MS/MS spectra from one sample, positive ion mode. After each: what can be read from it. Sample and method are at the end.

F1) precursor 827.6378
strong (>30%): 827.6375 [C49H88NaO8+ precursor]
medium (5-30%): 291.1931 [C16H28NaO3+] 599.4286 [C35H60NaO6+] 557.4175 [C33H58NaO5+] 559.4331 [C33H60NaO5+]
weak (<5%): 95.0856 [C7H11+] 81.0701 [C6H9+] 109.1012 [C8H13+] 155.1068 [C9H15O2+] 549.2879 331.2253 [C19H32NaO3+] 125.0964 [C8H13O+] 287.1956 141.1273 [C9H17O+] 123.1170 [C9H15+] 83.0857 [C6H11+] 91.0543 [C7H7+] 293.2102 85.1013 [C6H13+] 121.1013 [C9H13+] 555.4357 291.2261
Annotation: Best ion formula, uncertain: C49H88NaO8+. RT 745 s.

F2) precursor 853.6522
strong (>30%): 853.6528 [C51H90NaO8+ precursor]
medium (5-30%): 291.1932 [C16H28NaO3+] 599.4286 [C35H60NaO6+] 583.4338 [C35H60NaO5+] 585.4491 [C35H62NaO5+]
weak (<5%): 81.0701 [C6H9+] 95.0855 [C7H11+] 83.0859 [C6H11+] 121.1013 [C9H13+] 155.1070 [C9H15O2+] 125.0960 [C8H13O+] 331.2251 [C19H32NaO3+] 109.1011 [C8H13+] 293.2095 [C16H30NaO3+] 97.1013 [C7H13+] 93.0699 [C7H9+] 123.1168 [C9H15+] 135.1169 [C10H15+] 141.1276 [C9H17O+] 79.0543 [C6H7+] 107.0858 91.0541
Annotation: Best ion formula, uncertain: C51H90NaO8+. RT 748 s.

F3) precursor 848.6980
strong (>30%): 561.4518 [C35H61O5+] 559.4365 [C35H59O5+] 545.4562 [C35H61O4+] 155.1067 [C9H15O2+] 251.2007 [C16H27O2+] 95.0856 [C7H11+] 81.0701 [C6H9+]
medium (5-30%): 125.0962 [C8H13O+] 223.2056 [C15H27O+] 109.1013 [C8H13+] 121.1012 [C9H13+] 135.1170 [C10H15+] 141.1275 [C9H17O+] 325.2380 [C19H33O4+] 123.1169 [C9H15+] 93.0700 [C7H9+] 311.2590 [C19H35O3+] 97.1012 [C7H13+] 107.0857 [C8H11+] 233.1911 [C16H25O+] 79.0544 [C6H7+] 217.1960 [C16H25+]
Annotation: Best ion formula, uncertain: C51H94NO8+. RT 748 s.

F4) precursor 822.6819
strong (>30%): 535.4357 [C33H59O5+] 559.4363 519.4412 [C33H59O4+] 251.2005 [C16H27O2+] 81.0701 [C6H9+] 125.0961 [C8H13O+] 95.0855 [C7H11+]
medium (5-30%): 155.1066 [C9H15O2+] 109.1012 [C8H13+] 121.1015 [C9H13+] 285.2433 [C17H33O3+] 135.1169 [C10H15+] 325.2372 [C19H33O4+] 123.1168 [C9H15+] 107.0858 [C8H11+] 93.0699 [C7H9+] 223.2056 [C15H27O+] 235.2052 [C16H27O+] 141.1274 [C9H17O+] 97.1014 [C7H13+] 205.1955 [C15H25+] 233.1905 [C16H25O+]
Annotation: Best ion formula, uncertain: C49H92NO8+. RT 749 s.

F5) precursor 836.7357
strong (>30%): 549.4876 [C35H65O4+] 545.4574 81.0701 [C6H9+] 95.0856 [C7H11+] 547.4712 [C35H63O4+] 109.1013 [C8H13+]
medium (5-30%): 801.6948 [C51H93O6+ (H2O + NH3 lost)] 83.0857 [C6H11+] 313.2737 [C19H37O3+] 121.1014 [C9H13+] 97.1012 [C7H13+] 135.1170 [C10H15+] 123.1170 [C9H15+] 85.1013 [C6H13+] 107.0858 [C8H11+] 93.0700 [C7H9+] 239.2372 [C16H31O+] 235.2057 [C16H27O+] 471.4185 149.1328 [C11H17+] 79.0545 [C6H7+] 91.0542 [C7H7+]
Annotation: Best ion formula, uncertain: C51H98NO7+. RT 753 s.

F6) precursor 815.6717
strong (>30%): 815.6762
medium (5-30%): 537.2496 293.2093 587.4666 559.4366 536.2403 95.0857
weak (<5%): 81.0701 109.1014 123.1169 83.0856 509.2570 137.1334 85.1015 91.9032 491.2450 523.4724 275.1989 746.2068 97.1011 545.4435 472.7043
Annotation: Best ion formula, uncertain: C49H92NaO7+. This ion alone may not settle the call. RT 755 s.

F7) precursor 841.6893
strong (>30%): 841.6891 [C51H94NaO7+ precursor]
medium (5-30%): 587.4642 [C35H64NaO5+] 293.2089 [C16H30NaO3+] 585.4507 [C35H62NaO5+]
weak (<5%): 95.0857 [C7H11+] 81.0700 [C6H9+] 571.4733 [C37H63O4+] 549.4884 [C35H65O4+] 109.1013 [C8H13+] 85.1013 [C6H13+] 121.1013 [C9H13+] 83.0858 [C6H11+] 107.0855 [C8H11+] 135.1169 [C10H15+] 91.9059 97.1014 [C7H13+] 93.0698 [C7H9+] 123.1168 [C9H15+] 275.1981 [C16H28NaO2+] 547.4674 309.2432 [C19H33O3+] 311.2576 [C19H35O3+]
Annotation: Best ion formula, uncertain: C51H94NaO7+. RT 760 s.

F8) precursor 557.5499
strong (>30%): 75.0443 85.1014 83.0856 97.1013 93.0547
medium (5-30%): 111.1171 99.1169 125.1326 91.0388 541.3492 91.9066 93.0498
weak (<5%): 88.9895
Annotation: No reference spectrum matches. Ranked ion formulas (unconfirmed): C35H73O4+, score 0.70. If right, neutral C35H72O4, [M+H]+. Under C35H73O4+: peaks explained: 125.1326 C9H17+, 111.1171 C8H15+, 99.1169 C7H15+, 97.1013 C7H13+, 93.0547 C3H9O3+, 91.0388 C3H7O3+, 85.1014 C6H13+, 83.0856 C6H11+, 75.0443 C3H7O2+. RT 762 s.

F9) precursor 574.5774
strong (>30%): 75.0444 [C3H7O2+] 85.1014 [C6H13+] 97.1012 [C7H13+]
medium (5-30%): 93.0547 [C3H9O3+] 83.0857 [C6H11+] 111.1170 [C8H15+] 331.3220 [C20H43O3+] 313.3100 [C20H41O2+] 99.1170 [C7H15+] 91.0390 [C3H7O3+] 125.1326 [C9H17+] 113.1327 [C8H17+]
weak (<5%): 227.2385 127.1481 91.9026 447.3509 155.1795 271.2621 81.0700 87.0442 416.6626 156.0071
Annotation: Best ion formula, uncertain: C35H76NO4+. (p = 0.51). RT 765 s.

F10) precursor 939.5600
strong (>30%): 573.2474 [C33H34N4NaO4+] 939.5604 [C56H76N4NaO7+ precursor] 629.2375 [C35H34N4NaO6+] 661.2635 [C36H38N4NaO7+] 501.2261 557.2526
medium (5-30%): 497.2336 515.2416 574.2550 525.2252 601.2426 [C34H34N4NaO5+] 585.2483
weak (<5%): 567.2376 529.2579 569.2157 [C33H30N4NaO4+] 503.2425 570.2262 633.2672 [C35H38N4NaO6+] 551.2682 498.2408 597.2099 553.2230
Annotation: Best ion formula, uncertain: C56H76N4NaO7+. This ion alone may not settle the call. (p = 0.58). RT 766 s.

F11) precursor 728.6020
strong (>30%): 227.1279 [C12H19O4+] 483.3683 [C28H51O6+] 455.3367 [C26H47O6+] 523.4720 [C33H63O4+] 125.0962 [C8H13O+] 189.1120 [C9H17O4+] 97.1013 [C7H13+]
medium (5-30%): 95.0856 [C7H11+] 693.5651 [C42H77O7+ (H2O + NH3 lost)] 109.1010 [C8H13+] 81.0702 [C6H9+] 83.0859 [C6H11+] 85.1016 [C6H13+] 171.1019 [C9H15O3+] 211.2051 [C14H27O+] 107.0858 [C8H11+] 239.2367 [C16H31O+] 123.1167 [C9H15+]
weak (<5%): 91.9028 111.1169 [C8H15+] 153.0913 [C9H13O2+] 313.2729
Annotation: Best ion formula, uncertain: C42H82NO8+. RT 767 s.

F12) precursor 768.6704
strong (>30%): 497.4207 733.6359 313.2736 311.2572 549.4874 95.0857 83.0857 495.4053 81.0701 149.1323
medium (5-30%): 241.1799 109.1009 97.1012 121.1012 123.1168 239.2374 85.1014 167.1430 93.0698 135.1168 107.0855 111.0805
Annotation: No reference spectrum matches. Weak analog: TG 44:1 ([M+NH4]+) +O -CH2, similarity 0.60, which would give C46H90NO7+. No confident formula. Small ions: 167.1430 C11H19O+, 149.1323 C11H17+, 135.1168 C10H15+, 123.1168 C9H15+, 121.1012 C9H13+, 111.0805 C7H11O+, 109.1009 C8H13+, 107.0855 C8H11+, 97.1012 C7H13+, 95.0857 C7H11+, 93.0698 C7H9+, 85.1014 C6H13+, 83.0857 C6H11+, 81.0701 C6H9+. RT 772 s.

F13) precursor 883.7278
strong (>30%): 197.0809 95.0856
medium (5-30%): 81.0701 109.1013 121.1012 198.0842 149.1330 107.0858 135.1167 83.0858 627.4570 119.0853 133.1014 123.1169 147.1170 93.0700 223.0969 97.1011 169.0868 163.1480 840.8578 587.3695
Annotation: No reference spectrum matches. No confident formula. Small ions: 163.1480 C12H19+, 149.1330 C11H17+, 147.1170 C11H15+, 135.1167 C10H15+, 133.1014 C10H13+, 123.1169 C9H15+, 121.1012 C9H13+, 119.0853 C9H11+, 109.1013 C8H13+, 107.0858 C8H11+, 97.1011 C7H13+, 95.0856 C7H11+, 93.0700 C7H9+, 83.0858 C6H11+, 81.0701 C6H9+. RT 777 s.

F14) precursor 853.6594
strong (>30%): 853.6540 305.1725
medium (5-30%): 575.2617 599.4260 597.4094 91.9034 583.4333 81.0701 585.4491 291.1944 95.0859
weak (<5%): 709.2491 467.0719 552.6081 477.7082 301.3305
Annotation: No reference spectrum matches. No confident formula. Small ions: 95.0859 C7H11+, 81.0701 C6H9+. RT 780 s.

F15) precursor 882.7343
strong (>30%): 197.0810 [C10H13O4+]
medium (5-30%): 95.0856 [C7H11+] 81.0701 [C6H9+] 109.1013 [C8H13+] 135.1170 [C10H15+] 121.1012 [C9H13+] 107.0857 [C8H11+] 149.1327 [C11H17+] 123.1169 [C9H15+] 83.0857 [C6H11+] 169.0858 [C9H13O3+] 147.1168 [C11H15+] 93.0700 [C7H9+] 163.1479 [C12H19+] 97.1012 [C7H13+] 159.1172 [C12H15+] 237.1124 [C13H17O4+] 133.1009 [C10H13+] 161.1332 [C12H17+] 105.0697 [C8H9+] 181.0854 [C10H13O3+] 151.0763 [C9H11O2+]
Annotation: Tentatively Ubiquinol, COc1c(O)c(C)c(CC=C(C)CCC=C(C)CCC=C(C)CCC=C(C)CCC=C(C)CCC=C(C)CCC=C(C)CCC=C(C)CCC=C(C)CCC=C(C)C)c(O)c1OC (C59H92O4, [M+NH4]+). (p = 0.69). RT 783 s.
Candidates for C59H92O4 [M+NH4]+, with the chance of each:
  0.69 Ubiquinol, COc1c(O)c(C)c(CC=C(C)CCC=C(C)CCC=C(C)CCC=C(C)CCC=C(C)CCC=C(C)CCC=C(C)CCC=C(C)CCC=C(C)CCC=C(C)C)c(O)c1OC
  0.31 not listed

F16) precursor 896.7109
strong (>30%): 197.0809 [C10H13O4+] 109.1015 [C8H13+]
medium (5-30%): 95.0857 [C7H11+] 81.0700 [C6H9+] 107.0857 [C8H11+] 93.0700 [C7H9+] 121.1013 [C9H13+] 135.1169 [C10H15+] 149.1324 [C11H17+] 105.0700 [C8H9+] 123.1169 [C9H15+] 133.1013 [C10H13+] 119.0857 [C9H11+] 147.1173 [C11H15+] 145.1017 [C11H13+] 173.1327 [C13H17+] 161.1326 [C12H17+] 189.1646 [C14H21+] 163.1488 [C12H19+] 175.1487 [C13H19+] 159.1168 [C12H15+] 97.1010 [C7H13+]
Annotation: Best ion formula, uncertain: C59H94NO5+. (p = 0.50). RT 784 s.

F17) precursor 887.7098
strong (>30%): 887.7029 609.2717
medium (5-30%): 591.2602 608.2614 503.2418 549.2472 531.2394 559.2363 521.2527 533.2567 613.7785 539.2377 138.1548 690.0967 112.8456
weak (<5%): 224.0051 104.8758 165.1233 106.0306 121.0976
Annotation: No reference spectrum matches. No confident formula. Small ions: 165.1233 C6H17N2O3+, 121.0976 C4H13N2O2+. RT 784 s.

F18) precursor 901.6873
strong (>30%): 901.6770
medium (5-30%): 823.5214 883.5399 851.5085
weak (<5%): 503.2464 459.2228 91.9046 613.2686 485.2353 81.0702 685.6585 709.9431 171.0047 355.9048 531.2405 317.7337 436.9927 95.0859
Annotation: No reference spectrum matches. No confident formula. Small ions: 95.0859 C7H11+, 81.0702 C6H9+. RT 787 s.

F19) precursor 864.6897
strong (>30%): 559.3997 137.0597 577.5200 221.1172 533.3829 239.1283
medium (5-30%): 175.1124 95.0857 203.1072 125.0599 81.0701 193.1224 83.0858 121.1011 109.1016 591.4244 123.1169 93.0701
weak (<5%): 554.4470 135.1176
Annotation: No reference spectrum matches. No confident formula. Small ions: 125.0599 C7H9O2+, 123.1169 C9H15+, 121.1011 C9H13+, 109.1016 C8H13+, 95.0857 C7H11+, 93.0701 C7H9+, 83.0858 C6H11+, 81.0701 C6H9+. RT 787 s.

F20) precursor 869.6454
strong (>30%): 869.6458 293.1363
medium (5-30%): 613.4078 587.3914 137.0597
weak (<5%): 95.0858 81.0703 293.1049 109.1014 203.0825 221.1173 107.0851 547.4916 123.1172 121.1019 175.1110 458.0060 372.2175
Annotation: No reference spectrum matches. No confident formula. Small ions: 95.0858 C7H11+, 81.0703 C6H9+. RT 791 s.

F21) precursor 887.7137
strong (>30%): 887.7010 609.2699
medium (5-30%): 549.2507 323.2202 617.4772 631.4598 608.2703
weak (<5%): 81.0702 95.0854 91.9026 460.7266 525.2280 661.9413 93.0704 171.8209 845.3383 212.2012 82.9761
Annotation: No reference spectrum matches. No confident formula. Small ions: 95.0854 C7H11+, 93.0704 C7H9+, 81.0702 C6H9+. RT 816 s.

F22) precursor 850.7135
strong (>30%): 563.4670 [C35H63O5+] 559.4352 547.4721 [C35H63O4+] 95.0856 [C7H11+] 155.1066 [C9H15O2+] 81.0701 [C6H9+]
medium (5-30%): 109.1012 [C8H13+] 251.2006 [C16H27O2+] 141.0909 [C8H13O2+] 223.2056 [C15H27O+] 141.1275 [C9H17O+] 313.2741 [C19H37O3+] 121.1011 [C9H13+] 123.1170 [C9H15+] 135.1167 [C10H15+] 85.1013 [C6H13+] 83.0856 [C6H11+] 235.2052 [C16H27O+] 107.0856 [C8H11+] 125.0963 [C8H13O+] 97.1012 [C7H13+] 325.2370 [C19H33O4+]
Annotation: Best ion formula, uncertain: C51H96NO8+. RT 819 s.

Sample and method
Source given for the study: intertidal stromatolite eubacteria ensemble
MS platform: Q Exactive
Preparation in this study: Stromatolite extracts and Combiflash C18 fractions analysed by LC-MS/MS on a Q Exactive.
Setting: intertidal pool
Data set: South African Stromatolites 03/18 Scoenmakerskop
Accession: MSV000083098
